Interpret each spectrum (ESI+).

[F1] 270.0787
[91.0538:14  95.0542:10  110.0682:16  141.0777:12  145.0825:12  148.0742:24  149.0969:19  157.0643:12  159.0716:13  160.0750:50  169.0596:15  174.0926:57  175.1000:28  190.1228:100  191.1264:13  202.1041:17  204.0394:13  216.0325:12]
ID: Ion C12H16NO4S+, likely [M+H]+ of C12H15NO4S; structure open. Observed at 117 s.

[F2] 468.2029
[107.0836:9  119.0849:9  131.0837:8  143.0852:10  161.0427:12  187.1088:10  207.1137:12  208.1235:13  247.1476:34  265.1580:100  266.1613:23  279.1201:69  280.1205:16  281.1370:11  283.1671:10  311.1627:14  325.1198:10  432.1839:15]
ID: By mass alone: 143.0852 C11H11+, 119.0849 C9H11+. Formula: undetermined. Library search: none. Observed at 105 s.

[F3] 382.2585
[85.0276:25[C4H5O2+]  91.0545:9[C7H7+]  95.0864:13  103.0405:9  109.0661:9  109.0989:13  131.0838:12  135.1131:10  144.1017:13  145.0993:12  161.1319:15[C12H17+]  171.1147:11  173.0433:21[C7H9O5+]  232.1171:100[C10H18NO5+ (loss of C11H18)]  233.1214:15  234.1232:11  323.1848:13[C18H27O5+ (loss of C3H9N)]  382.2602:15[C21H36NO5+ precursor]]
ID: Ion formula probably C21H36NO5+. Observed at 153 s.

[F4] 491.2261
[131.0842:33[C10H11+]  143.0847:29[C11H11+]  145.1009:39[C11H13+]  147.1171:40[C11H15+]  171.1164:51[C13H15+]  185.0951:92[C13H13O+]  187.1104:79[C13H15O+]  195.1156:35[C15H15+]  197.1313:35[C15H17+]  209.1321:87[C16H17+]  213.1642:29[C16H21+]  251.1794:29[C19H23+]  253.1956:67  271.2027:29  299.1987:100[C20H27O2+ (loss of C6H8O7)]  313.1802:45[C20H25O3+ (loss of C6H10O6)]  315.1927:58[C20H27O3+ (loss of C6H8O6)]  317.2091:25[C20H29O3+ (loss of C6H6O6)]]
ID: Ion formula probably C26H35O9+. Observed at 135 s.

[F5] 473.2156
[122.0271:12  131.0846:17[C10H11+]  145.0997:25[C11H13+]  171.1161:22[C13H15+]  181.1000:12[C14H13+]  183.1157:14[C14H15+]  195.1166:100[C15H15+]  196.1206:27  197.1318:12[C15H17+]  209.1318:13[C16H17+]  236.1535:13[C18H20+•]  249.1635:14[C19H21+]  251.1785:56[C19H23+]  252.1829:16  253.1948:29[C19H25+]  267.1732:35[C19H23O+]  297.1841:32[C20H25O2+ (loss of C6H8O6)]  299.1985:34[C20H27O2+ (loss of C6H6O6)]]
ID: Ion formula probably C26H33O8+. Observed at 138 s.

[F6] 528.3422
[88.0353:11  98.9837:20  104.1046:45  106.0508:15  109.0998:16[C8H13+]  123.1214:11  131.0845:11[C10H11+]  155.0100:46  173.0199:16  184.0728:38  185.0779:14  341.3036:100[C21H41O3+ (loss of C5H11NNaO3P)]  342.3056:18  354.3022:13  469.2655:55[C23H43NaO6P+ (loss of C3H9N)]  470.2740:12  471.2809:21[C23H45NaO6P+ (loss of C3H7N)]  473.2547:21]
ID: Tentatively the lipid LPC O-18:2 (C26H52NO6P, [M+Na]+). This scan alone may not settle the call. Observed at 241 s.

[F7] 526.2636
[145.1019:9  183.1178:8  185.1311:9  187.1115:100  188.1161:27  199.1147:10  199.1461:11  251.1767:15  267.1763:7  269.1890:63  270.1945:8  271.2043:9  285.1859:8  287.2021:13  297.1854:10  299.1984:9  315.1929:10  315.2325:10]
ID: Formula: undetermined. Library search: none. Observed at 134 s.

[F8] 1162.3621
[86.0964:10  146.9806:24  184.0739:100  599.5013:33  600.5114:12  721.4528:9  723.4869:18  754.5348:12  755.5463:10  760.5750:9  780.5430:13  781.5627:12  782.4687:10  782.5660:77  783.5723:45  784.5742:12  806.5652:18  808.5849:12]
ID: By mass alone: 86.0964 C5H12N+. Formula: undetermined. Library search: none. Observed at 344 s.

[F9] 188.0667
[56.9631:6  80.0354:8  84.0649:6  84.0821:11  94.0531:9  95.0607:37[C5H7N2+ (loss of CH3NO4)]  96.0353:6  96.0633:7  98.0381:6  103.0578:6  109.0433:6  114.0188:7[C4H4NO3+ (loss of C2H6N2O)]  123.0551:31  126.0296:100[C4H4N3O2+ (loss of C2H6O2)]  129.0543:12  135.0772:7  144.0396:14[C4H6N3O3+ (loss of C2H4O)]  175.1227:6]
ID: Ion formula probably C6H10N3O4+. Possibly formed in the source. Observed at 42 s.

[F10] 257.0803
[77.0305:3  103.0537:21[C8H7+ (loss of C7H6O4)]  104.0556:4  107.0478:4[C7H7O+ (loss of C8H6O3)]  117.0712:4  129.0723:4  131.0479:20[C9H7O+ (loss of C6H6O3)]  132.0499:5  150.0417:4  153.0181:100[C7H5O4+ (loss of C8H8)]  154.0223:14  155.0254:7  171.0270:5  173.0556:6  179.0359:4  215.0754:5  216.0880:4  257.0800:11[C15H13O4+ precursor]]
ID: Tentatively Pinocembrin, O=C1CC(c2ccccc2)Oc2cc(O)cc(O)c21 or a related isomer (C15H12O4, [M+H]+). This scan alone may not settle the call. Observed at 168 s.
Chance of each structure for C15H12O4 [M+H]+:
- Pinocembrin, O=C1CC(c2ccccc2)Oc2cc(O)cc(O)c21: 25%
- Pinocembrin chalcone, O=C(C=Cc1ccccc1)c1c(O)cc(O)cc1O: 9%
- not listed: 66%

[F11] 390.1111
[100.0388:12[C4H6NO2+]  102.0356:9  114.0369:63[C5H8NS+]  128.0524:84[C6H10NS+]  129.0546:8  146.0630:8[C6H12NOS+]  157.0757:55[C10H9N2+]  160.0418:100[C6H10NO2S+]  162.0373:9[C9H8NS+]  173.0699:46[C10H9N2O+]  174.0578:40[C7H12NO2S+]  187.0858:67[C11H11N2O+]  188.0908:13  203.0794:9[C11H11N2O2+ (loss of C7H9NO3S)]  213.0653:17[C12H9N2O2+ (loss of C6H11NO3S)]  231.0757:73[C12H11N2O3+ (loss of C6H9NO2S)]  232.0767:9  257.0359:9[C13H9N2O2S+ (loss of C5H11NO3)]]
ID: Ion formula probably C18H20N3O5S+. Observed at 132 s.

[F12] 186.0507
[81.0290:9  81.0446:14[C4H5N2+ (loss of C2H3NO4)]  84.0788:9  85.0840:8  95.0596:100[C5H7N2+ (loss of CHNO4)]  96.0655:19  97.0725:8  110.0704:19  113.1090:8  123.0527:22  124.0366:8  126.0300:51[C4H4N3O2+ (loss of C2H4O2)]  128.0464:39  144.0397:17[C4H6N3O3+ (loss of C2H2O)]  148.0378:27  155.0418:9  166.0528:10  186.0485:16[C6H8N3O4+ precursor]]
ID: Ion C6H8N3O4+, likely [M+H]+ of C6H7N3O4; structure open. Likely class: Azoles. Observed at 38 s.
Chance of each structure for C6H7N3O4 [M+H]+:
- 1-Carboxymethylmetronidazole, Cc1ncc([N+](=O)[O-])n1CC(=O)O: 46%
- not listed: 54%

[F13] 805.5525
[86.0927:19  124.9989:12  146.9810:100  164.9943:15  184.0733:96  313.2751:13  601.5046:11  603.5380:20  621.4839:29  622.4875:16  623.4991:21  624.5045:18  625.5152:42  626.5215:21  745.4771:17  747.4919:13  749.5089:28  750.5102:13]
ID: Ion formula probably C46H79NO8P+. The selected precursor is its M+1 isotope peak. Observed at 421 s.

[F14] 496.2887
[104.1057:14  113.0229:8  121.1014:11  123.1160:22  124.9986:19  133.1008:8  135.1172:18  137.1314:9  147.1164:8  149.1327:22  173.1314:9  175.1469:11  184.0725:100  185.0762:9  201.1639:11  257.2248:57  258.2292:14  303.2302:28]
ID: By mass alone: 173.1314 C13H17+, 149.1327 C11H17+, 147.1164 C11H15+, 137.1314 C10H17+, 135.1172 C10H15+, 133.1008 C10H13+, 123.1160 C9H15+, 121.1014 C9H13+, 113.0229 C5H5O3+, 104.1057 C5H14NO+. Formula: undetermined. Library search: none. Observed at 203 s.

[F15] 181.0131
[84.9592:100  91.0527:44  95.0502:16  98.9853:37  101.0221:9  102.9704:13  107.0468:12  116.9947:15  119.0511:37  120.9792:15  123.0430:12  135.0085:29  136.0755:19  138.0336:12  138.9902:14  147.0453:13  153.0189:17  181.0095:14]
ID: Neutral losses: CO to 153.0189. By mass alone: 101.0221 C4H5O3+. Formula: undetermined. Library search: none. Observed at 22 s.

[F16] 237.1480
[91.0519:7  97.0644:6[C6H9O+ (loss of C8H12O2)]  98.0341:10  109.0681:7  109.1014:6[C8H13+ (loss of C6H8O3)]  122.0751:7  123.0815:6  125.0610:7  135.0792:100[C9H11O+ (loss of C5H10O2)]  136.0849:11  139.0744:8[C8H11O2+ (loss of C6H10O)]  149.0971:6  153.0914:9  177.1336:7  179.0896:8  181.0859:18[C10H13O3+ (loss of C4H8)]  193.1379:6  219.1135:8]
ID: Ion formula probably C14H21O3+. This spectrum alone may not be enough to confirm it. Observed at 136 s.

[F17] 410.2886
[85.0282:14[C4H5O2+]  91.0529:32[C7H7+]  93.0695:23[C7H9+]  95.0836:28  109.1004:23[C8H13+]  119.0846:38[C9H11+]  121.0996:24[C9H13+]  133.1005:52[C10H13+]  144.1022:21[C7H14NO2+]  147.1142:31  151.1098:14  161.1327:12[C12H17+]  163.1465:16[C12H19+]  177.1231:14  189.1640:45[C14H21+]  190.1645:20  207.1734:17[C14H23O+]  410.2886:100[C23H40NO5+ precursor]]
ID: Ion C23H40NO5+, likely [M+H]+ of C23H39NO5; structure open. Observed at 169 s.

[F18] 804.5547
[124.9968:3  146.9813:25  164.9915:5  184.0732:100[C5H15NO4P+]  185.0758:9  599.5020:6[C39H67O4+]  601.5206:4  603.5306:7[C39H71O4+]  621.4837:12  622.4926:3  623.4977:13  624.5067:4  625.5166:11  745.4771:5[C43H70O8P+ (loss of C3H9N)]  747.4871:7  749.5054:15[C43H74O8P+ (loss of C3H5N)]  802.5937:4  804.5446:6[C46H79NO8P+ precursor]]
ID: Likely the lipid PC 38:7 (C46H78NO8P, [M+H]+). Observed at 389 s.

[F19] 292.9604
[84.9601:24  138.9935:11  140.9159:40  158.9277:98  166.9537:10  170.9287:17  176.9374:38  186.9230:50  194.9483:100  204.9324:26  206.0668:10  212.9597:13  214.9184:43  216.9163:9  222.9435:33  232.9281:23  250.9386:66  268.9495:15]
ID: Likely inorganic or metal-containing ion. Observed at 22 s.

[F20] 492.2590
[109.1000:7[C8H13+]  129.0697:5[C10H9+]  131.0329:8[C5H7O4+]  131.0842:10[C10H11+]  141.0168:7[C6H5O4+]  145.1008:25[C11H13+]  147.1159:10[C11H15+]  155.0854:8[C12H11+]  157.0988:19  171.1163:64[C13H15+]  172.1200:9  183.1169:12[C14H15+]  184.0721:23[C9H12O4+•]  184.1238:5  211.1474:8[C16H19+]  253.1923:8  299.1997:100[C20H27O2+ (loss of C6H11NO6)]  300.2033:28]
ID: Ion C26H38NO8+, likely [M+NH4]+ of C26H34O8; structure open. Observed at 177 s.
Chance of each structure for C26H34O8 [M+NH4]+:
- C#CC1(OC2OC(C(=O)O)C(O)C(O)C2O)CCC2C3CCC4=CC(=O)CCC4C3CCC21C: 39%
- not listed: 61%

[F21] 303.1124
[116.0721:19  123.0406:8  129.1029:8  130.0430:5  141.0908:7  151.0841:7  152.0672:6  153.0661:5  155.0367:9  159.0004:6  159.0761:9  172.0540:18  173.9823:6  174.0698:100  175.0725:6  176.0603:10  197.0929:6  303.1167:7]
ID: Neutral losses: C5H7NO3 to 174.0698. By mass alone: 141.0908 C8H13O2+. Formula: undetermined. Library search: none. Observed at 37 s.

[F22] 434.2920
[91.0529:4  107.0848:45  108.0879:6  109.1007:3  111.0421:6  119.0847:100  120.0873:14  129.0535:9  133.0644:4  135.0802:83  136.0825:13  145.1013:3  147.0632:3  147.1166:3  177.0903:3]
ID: By mass alone: 135.0802 C9H11O+, 119.0847 C9H11+, 107.0848 C8H11+. Formula: undetermined. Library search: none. Observed at 182 s.

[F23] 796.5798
[86.0947:9  146.9810:35  184.0724:100[C5H15NO4P+]  185.0760:10  467.2553:6[C25H40O6P+]  589.5209:6  591.5314:6[C38H71O4+]  599.5060:5  611.5062:6  612.5076:4  613.5179:11[C40H69O4+ (loss of C5H14NO4P)]  614.5143:9[C39H68NO4+ (loss of C6H15O4P)]  625.5132:5  723.4919:9[C41H72O8P+ (loss of C4H11N)]  735.4803:7  782.5627:5[C44H81NO8P+ (loss of CH2)]  794.5397:5  796.5804:13[C45H83NO8P+ precursor]]
ID: Ion formula probably C45H83NO8P+. Observed at 406 s.

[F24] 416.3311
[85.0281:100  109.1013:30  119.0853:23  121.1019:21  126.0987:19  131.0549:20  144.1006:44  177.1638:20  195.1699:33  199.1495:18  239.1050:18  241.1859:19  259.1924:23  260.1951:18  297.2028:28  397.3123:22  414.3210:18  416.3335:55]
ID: By mass alone: 119.0853 C9H11+, 109.1013 C8H13+, 85.0281 C4H5O2+. Formula: undetermined. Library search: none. Observed at 163 s.

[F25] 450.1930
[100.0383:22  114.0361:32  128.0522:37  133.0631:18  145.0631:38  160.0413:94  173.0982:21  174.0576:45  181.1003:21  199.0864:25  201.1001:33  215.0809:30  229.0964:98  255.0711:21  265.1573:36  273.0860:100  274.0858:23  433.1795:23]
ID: By mass alone: 100.0383 C4H6NO2+. Formula: undetermined. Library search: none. Observed at 122 s.

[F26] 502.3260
[86.0939:5  95.0795:5  104.1061:37[C5H14NO+]  105.1070:5  111.0781:5[C5H12NaO+]  146.9812:11[C2H5NaO4P+]  163.0448:5  184.0734:7  187.1122:7  297.1117:5  313.2803:9  339.2944:9  443.2529:100[C21H41NaO6P+ (loss of C3H9N)]  444.2529:33  445.2654:31[C21H43NaO6P+ (loss of C3H7N)]  446.2688:10  459.2450:8  502.3257:13[C24H50NNaO6P+ precursor]]
ID: Ion C24H50NNaO6P+, likely [M+Na]+ of C24H50NO6P; structure open. Likely class: Glycerophospholipids. Observed at 230 s.

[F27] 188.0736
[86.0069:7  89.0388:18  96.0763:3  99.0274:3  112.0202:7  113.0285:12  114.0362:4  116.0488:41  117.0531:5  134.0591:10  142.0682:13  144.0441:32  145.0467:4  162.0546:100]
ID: Ion formula probably C8H14NO2S+. This spectrum alone may not be enough to confirm it. Some main peaks are unassigned, so the spectrum may be mixed. Observed at 99 s.

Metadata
Species: Mus musculus
Instrument: impact
Study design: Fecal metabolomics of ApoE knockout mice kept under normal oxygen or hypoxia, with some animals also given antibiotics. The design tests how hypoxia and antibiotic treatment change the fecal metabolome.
Material: feces
Genotype: ApoE knockout
Title: ApoE-Knockout Mice Hypoxia Antibiotics
Accession: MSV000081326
